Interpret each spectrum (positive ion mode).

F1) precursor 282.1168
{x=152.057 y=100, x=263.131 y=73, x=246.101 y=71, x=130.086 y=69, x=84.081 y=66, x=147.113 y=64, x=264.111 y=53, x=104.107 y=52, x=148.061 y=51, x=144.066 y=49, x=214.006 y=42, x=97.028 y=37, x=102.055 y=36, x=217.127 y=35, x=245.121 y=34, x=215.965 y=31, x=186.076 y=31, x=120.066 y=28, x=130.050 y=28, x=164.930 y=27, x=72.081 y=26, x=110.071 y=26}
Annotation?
Small ions: 144.066 C6H10NO3+, 130.050 C5H8NO3+, 120.066 C4H10NO3+, 104.107 C5H14NO+, 102.055 C4H8NO2+, 84.081 C5H10N+, 72.081 C4H10N+. Often a marker: 104.107 (choline), 84.081 (lysine or pipecolate immonium); isomers are possible. Eluted at 0.3 min.

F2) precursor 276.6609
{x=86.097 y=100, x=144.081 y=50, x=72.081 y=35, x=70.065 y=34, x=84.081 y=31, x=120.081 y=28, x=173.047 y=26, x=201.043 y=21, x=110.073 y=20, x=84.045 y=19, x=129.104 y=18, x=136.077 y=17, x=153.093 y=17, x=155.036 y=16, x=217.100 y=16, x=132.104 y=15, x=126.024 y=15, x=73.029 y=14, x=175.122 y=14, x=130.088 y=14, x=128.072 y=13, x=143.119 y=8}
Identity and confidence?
Small ions: 73.029 C3H5O2+, 72.081 C4H10N+, 70.065 C4H8N+. Often a marker: 70.065 (proline immonium); isomers are possible. Eluted at 1.0 min.

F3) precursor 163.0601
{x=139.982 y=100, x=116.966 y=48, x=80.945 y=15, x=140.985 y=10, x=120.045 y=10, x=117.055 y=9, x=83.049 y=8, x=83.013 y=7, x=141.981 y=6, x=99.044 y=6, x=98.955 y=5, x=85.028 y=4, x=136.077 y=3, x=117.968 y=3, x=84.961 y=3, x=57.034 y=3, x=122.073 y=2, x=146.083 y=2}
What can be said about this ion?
Composition C6H11O5+; not identified further. Much of the strong signal is not assigned to this ion. Eluted at 1.2 min.

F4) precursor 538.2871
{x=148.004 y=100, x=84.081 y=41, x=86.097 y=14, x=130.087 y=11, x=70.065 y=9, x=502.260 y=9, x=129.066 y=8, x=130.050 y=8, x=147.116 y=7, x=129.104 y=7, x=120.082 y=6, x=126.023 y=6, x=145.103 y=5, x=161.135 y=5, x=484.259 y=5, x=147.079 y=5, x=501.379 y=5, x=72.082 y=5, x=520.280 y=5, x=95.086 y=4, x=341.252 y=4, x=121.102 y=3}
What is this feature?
Small ions: 130.050 C5H8NO3+, 86.097 C5H12N+, 84.081 C5H10N+, 70.065 C4H8N+. Often a marker: 84.081 (lysine or pipecolate immonium); isomers are possible. Eluted at 3.2 min.

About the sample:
Organism: Mus musculus
Mass spectrometer: Q-Exactive
Preparation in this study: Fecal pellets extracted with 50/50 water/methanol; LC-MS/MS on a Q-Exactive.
Time: collection 9
Latitude and longitude as deposited: 32.84 N, 117.26 W
Genotype: LDLR knockout
Cage: 11
Dose: 4 weeks
Extract: 50/50 water/methanol
Treatment: room air control
Material: feces
Medium: high-fat diet
Setting: On counter
Project: Mouse Fecal Metabolites
Keywords: Mouse, Fecal, Feces
MassIVE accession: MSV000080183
